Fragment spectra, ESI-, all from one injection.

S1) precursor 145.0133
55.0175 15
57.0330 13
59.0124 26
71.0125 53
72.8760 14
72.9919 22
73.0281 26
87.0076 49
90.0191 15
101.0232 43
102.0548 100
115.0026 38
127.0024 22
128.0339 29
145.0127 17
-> Mass differences fit CH2O to 115.0026, CO2 to 101.0232, C2H2O3 to 71.0125, C3H2O3 to 59.0124. Energy setting: 27.5.

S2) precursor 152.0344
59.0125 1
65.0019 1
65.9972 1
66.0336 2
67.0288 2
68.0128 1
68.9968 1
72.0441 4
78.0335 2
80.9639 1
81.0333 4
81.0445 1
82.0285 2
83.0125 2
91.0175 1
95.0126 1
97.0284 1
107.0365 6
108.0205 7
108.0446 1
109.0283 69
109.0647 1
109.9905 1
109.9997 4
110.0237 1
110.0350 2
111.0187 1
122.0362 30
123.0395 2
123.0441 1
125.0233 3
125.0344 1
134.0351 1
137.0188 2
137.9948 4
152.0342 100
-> Mass differences fit HNCO to 109.0283. Small ions: 122.0362 C5H4N3O-, 108.0205 C4H2N3O-, 107.0365 C4H3N4-. Energy setting: 27.5.

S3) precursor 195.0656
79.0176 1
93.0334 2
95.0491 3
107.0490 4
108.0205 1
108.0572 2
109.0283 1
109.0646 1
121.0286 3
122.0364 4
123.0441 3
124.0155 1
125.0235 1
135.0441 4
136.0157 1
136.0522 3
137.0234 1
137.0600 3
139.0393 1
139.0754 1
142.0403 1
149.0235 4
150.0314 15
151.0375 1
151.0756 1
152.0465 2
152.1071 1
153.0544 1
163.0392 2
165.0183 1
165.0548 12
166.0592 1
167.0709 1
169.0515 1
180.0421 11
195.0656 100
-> Mass differences fit CH2O to 165.0548, CH4O to 163.0392, C2H6O to 149.0235, C2H4O2 to 135.0441. Small ions: 152.0465 C6H6N3O2-, 150.0314 C6H4N3O2-, 122.0364 C5H4N3O-. Energy setting: 27.5.

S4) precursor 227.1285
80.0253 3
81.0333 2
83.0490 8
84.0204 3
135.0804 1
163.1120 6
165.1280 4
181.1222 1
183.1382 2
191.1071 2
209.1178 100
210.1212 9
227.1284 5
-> Tentative composition C12H19O4-. This spectrum alone may not be enough to confirm it. Estimated probability 0.78. Energy setting: 27.5.
Assigned peaks: 163.1120: C11H15O- (loss of CH2O2 + H2O); 209.1178: C12H17O3- (loss of H2O); 227.1284: C12H19O4- precursor

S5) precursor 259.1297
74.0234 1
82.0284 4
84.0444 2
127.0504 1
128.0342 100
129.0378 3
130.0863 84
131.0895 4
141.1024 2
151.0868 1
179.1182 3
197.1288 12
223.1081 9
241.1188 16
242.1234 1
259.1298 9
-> Tentative composition C11H19N2O5-. This spectrum alone may not be enough to confirm it. Energy setting: 27.5.

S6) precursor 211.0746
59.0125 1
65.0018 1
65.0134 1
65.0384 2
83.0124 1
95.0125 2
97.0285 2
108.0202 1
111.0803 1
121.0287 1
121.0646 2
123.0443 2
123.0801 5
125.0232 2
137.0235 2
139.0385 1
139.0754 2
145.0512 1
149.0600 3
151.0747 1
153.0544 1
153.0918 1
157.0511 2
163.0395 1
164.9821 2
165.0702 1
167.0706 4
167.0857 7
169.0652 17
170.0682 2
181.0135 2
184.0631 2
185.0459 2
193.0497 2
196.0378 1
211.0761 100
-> Mass differences fit C2H2O to 169.0652, CO2 to 167.0857. Small ions: 157.0511 C7H9O4-. Energy setting: 27.5.

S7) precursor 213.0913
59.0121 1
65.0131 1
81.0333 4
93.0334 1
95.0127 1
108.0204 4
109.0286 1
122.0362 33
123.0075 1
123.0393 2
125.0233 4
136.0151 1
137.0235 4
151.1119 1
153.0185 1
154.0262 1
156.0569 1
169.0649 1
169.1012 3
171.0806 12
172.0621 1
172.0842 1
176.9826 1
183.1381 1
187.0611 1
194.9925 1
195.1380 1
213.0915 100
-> Mass differences fit C2H2O to 171.0806. Energy setting: 27.5.

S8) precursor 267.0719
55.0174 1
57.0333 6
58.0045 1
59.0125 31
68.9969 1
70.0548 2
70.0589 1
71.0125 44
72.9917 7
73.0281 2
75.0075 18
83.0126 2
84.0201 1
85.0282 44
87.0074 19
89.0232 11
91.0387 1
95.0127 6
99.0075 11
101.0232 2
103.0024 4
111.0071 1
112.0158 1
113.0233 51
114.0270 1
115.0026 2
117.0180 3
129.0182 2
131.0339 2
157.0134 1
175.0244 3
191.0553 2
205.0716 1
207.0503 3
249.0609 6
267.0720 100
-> Tentative composition C9H15O9-. This spectrum alone may not be enough to confirm it. Energy setting: 27.5.

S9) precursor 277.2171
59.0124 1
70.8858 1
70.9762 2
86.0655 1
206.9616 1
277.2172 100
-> Ion C18H29O2-, likely [M-H]- of C18H30O2; structure open. Energy setting: 27.5.

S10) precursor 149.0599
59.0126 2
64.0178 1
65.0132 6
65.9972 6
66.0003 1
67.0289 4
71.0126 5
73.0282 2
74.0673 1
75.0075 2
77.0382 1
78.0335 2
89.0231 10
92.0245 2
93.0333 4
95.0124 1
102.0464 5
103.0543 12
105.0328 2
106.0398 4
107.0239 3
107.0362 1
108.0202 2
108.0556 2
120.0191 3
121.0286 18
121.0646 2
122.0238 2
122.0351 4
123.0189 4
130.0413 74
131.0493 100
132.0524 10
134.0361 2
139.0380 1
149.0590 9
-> Mass differences fit H2O to 131.0493, C2H4 to 121.0286, CH2O2 to 103.0543. Energy setting: 27.5.

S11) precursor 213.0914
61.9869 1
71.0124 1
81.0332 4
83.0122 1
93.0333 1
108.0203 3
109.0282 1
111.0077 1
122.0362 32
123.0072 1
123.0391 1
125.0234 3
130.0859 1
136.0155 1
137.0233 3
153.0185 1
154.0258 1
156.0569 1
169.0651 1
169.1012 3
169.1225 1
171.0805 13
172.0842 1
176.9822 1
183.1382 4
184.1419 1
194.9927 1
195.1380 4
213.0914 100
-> Mass differences fit C2H2O to 171.0805. Energy setting: 27.5.

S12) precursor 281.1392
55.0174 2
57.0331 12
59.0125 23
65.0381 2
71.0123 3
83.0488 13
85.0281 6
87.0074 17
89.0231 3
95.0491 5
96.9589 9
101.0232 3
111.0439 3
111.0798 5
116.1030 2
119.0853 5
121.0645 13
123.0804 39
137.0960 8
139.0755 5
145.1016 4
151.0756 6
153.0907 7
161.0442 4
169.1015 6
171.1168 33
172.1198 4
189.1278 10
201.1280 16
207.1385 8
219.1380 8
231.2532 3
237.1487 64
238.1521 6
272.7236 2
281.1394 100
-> Mass differences fit CO2 to 237.1487, C2H2O3 to 207.1385. Energy setting: 27.5.

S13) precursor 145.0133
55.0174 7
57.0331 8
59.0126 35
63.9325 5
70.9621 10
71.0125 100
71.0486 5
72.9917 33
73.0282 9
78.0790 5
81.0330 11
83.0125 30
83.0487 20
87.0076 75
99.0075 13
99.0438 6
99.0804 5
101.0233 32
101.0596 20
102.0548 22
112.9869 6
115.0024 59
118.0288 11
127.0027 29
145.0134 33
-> Mass differences fit CH2O to 115.0024, CO2 to 101.0233, C2H2O3 to 71.0125, C3H2O3 to 59.0126. Energy setting: 27.5.

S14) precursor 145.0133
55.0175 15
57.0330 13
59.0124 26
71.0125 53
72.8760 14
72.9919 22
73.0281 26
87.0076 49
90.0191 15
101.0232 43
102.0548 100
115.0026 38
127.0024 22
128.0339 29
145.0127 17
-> Mass differences fit CH2O to 115.0026, CO2 to 101.0232, C2H2O3 to 71.0125, C3H2O3 to 59.0124. Energy setting: 27.5.

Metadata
Study organism: Morella rubra
Mass spectrometer: Q Exactive
Title: Reference metabolome of Morella rubra, several tissues, redundant spectra removed
